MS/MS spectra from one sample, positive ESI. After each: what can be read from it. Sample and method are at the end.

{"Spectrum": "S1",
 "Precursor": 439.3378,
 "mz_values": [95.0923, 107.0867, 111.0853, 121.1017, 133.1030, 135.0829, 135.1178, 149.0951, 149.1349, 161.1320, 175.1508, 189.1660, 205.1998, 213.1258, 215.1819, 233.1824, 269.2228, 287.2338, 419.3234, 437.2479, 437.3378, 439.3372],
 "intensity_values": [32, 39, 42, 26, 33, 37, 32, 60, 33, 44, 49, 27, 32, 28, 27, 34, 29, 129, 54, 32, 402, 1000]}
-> By mass alone: 161.1320 C12H17+, 135.1178 C10H15+, 121.1017 C9H13+. RT = 8.0 min

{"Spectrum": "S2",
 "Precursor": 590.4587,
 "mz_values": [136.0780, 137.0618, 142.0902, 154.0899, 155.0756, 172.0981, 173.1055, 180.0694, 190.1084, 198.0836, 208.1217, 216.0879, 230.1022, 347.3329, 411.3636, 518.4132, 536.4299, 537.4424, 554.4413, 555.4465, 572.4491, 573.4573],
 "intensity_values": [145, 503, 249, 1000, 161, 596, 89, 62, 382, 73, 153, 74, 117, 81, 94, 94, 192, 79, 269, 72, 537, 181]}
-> Losses from the precursor: H2O to 572.4491, 3 H2O to 536.4299. RT = 7.4 min

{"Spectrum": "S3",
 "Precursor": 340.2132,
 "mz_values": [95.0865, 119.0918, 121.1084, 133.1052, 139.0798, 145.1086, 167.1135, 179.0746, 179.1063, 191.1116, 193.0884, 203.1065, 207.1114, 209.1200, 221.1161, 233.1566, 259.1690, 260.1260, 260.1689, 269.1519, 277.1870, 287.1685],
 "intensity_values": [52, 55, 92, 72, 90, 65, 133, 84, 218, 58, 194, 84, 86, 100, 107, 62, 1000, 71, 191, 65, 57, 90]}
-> By mass alone: 95.0865 C7H11+. RT = 5.5 min

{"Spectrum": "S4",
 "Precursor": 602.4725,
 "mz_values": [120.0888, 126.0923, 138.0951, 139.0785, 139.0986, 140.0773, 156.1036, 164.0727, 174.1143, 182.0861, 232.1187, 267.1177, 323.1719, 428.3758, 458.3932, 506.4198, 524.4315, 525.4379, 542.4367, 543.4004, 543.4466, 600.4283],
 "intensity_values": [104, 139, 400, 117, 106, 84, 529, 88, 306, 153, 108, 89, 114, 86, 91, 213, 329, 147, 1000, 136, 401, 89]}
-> Losses from the precursor: C3H9N to 543.4004. By mass alone: 126.0923 C7H12NO+. RT = 7.4 min

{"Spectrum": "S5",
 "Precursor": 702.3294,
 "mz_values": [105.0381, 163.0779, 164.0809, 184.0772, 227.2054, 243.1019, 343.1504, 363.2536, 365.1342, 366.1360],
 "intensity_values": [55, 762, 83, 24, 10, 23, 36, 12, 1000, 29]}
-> Tentatively Di(propylene glycol) dibenzoate, CC(COCC(C)OC(=O)c1ccccc1)OC(=O)c1ccccc1 or a related isomer (C20H22O5, [2M+NH4]+). Another ion of the same compound would help confirm this. RT = 6.2 min.
Peaks: m/z 365.1342 C29H17+

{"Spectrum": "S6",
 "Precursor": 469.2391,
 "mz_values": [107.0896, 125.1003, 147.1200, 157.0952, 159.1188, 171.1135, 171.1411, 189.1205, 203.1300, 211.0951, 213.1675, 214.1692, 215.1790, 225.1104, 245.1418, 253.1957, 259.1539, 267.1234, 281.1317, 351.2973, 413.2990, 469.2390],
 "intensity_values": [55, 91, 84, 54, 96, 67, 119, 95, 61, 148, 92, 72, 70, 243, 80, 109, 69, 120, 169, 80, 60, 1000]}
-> Ion formula probably C26H38NaO4S+. Another ion of the same compound would help confirm this. RT = 5.1 min.
Peaks: m/z 147.1200 C8H19S+; m/z 159.1188 C9H19S+; m/z 213.1675 C13H25S+; m/z 215.1790 C16H23+; m/z 281.1317 C17H22NaS+ loss of C9H16O4; m/z 469.2390 C26H38NaO4S+ precursor

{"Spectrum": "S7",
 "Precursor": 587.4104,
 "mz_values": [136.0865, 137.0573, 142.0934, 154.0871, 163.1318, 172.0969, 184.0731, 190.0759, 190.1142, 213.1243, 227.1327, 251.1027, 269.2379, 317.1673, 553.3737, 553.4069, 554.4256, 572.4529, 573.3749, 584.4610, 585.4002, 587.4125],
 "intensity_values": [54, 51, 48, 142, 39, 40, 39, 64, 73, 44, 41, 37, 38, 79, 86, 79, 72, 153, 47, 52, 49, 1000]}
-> By mass alone: 163.1318 C8H19O3+, 154.0871 C8H12NO2+. RT = 7.5 min

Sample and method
Source given for the study: animalia
Instrument: maXis
Preparation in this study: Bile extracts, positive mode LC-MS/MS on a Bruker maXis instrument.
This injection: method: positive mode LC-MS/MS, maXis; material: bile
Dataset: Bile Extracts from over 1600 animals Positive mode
Tags: Bile Acids, Animals, Bile Salts
Accession: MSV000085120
